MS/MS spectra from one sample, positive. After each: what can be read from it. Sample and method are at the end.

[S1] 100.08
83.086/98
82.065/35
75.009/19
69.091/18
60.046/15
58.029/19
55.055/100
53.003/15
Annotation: Unassigned. Retention 0.2 min.

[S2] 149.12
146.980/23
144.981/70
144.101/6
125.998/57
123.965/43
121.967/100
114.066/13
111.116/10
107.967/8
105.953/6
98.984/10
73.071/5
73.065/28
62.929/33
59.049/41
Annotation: Not annotated. Retention 0.1 min.

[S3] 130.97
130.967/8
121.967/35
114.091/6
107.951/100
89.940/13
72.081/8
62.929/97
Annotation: Likely inorganic or metal-containing ion. Retention 0.1 min.

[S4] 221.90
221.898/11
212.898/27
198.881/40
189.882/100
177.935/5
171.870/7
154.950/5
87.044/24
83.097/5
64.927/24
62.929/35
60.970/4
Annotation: Likely inorganic or metal-containing ion. Retention 0.2 min.

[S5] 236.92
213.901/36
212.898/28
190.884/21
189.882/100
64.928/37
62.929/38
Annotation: Likely inorganic or metal-containing ion. Retention 0.1 min.

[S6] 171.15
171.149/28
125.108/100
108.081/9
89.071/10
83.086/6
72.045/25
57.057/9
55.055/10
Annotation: Low-mass fragments fit 125.108 C7H13N2+, 89.071 C3H9N2O+, 83.086 C6H11+, 72.045 C3H6NO+, 55.055 C4H7+. Retention 0.1 min.

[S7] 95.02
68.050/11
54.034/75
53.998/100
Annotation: Unknown. Retention 0.2 min.

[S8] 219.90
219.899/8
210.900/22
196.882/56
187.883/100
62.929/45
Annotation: Likely inorganic or metal-containing ion. Retention 0.2 min.

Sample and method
Sample origin: Homo sapiens
Mass spectrometer: Q Exactive
Study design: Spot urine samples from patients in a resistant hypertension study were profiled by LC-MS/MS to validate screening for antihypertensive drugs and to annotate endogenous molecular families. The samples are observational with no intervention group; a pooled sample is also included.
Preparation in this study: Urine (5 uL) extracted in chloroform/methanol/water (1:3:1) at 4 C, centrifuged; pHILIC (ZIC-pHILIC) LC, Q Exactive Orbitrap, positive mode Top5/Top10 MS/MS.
Extract: chloroform/methanol/water (1:3:1)
Clinical group: resistant hypertension patients
Method: pHILIC, Q Exactive, positive mode MS/MS
Material: urine
Smoking: NonSmoker
Study: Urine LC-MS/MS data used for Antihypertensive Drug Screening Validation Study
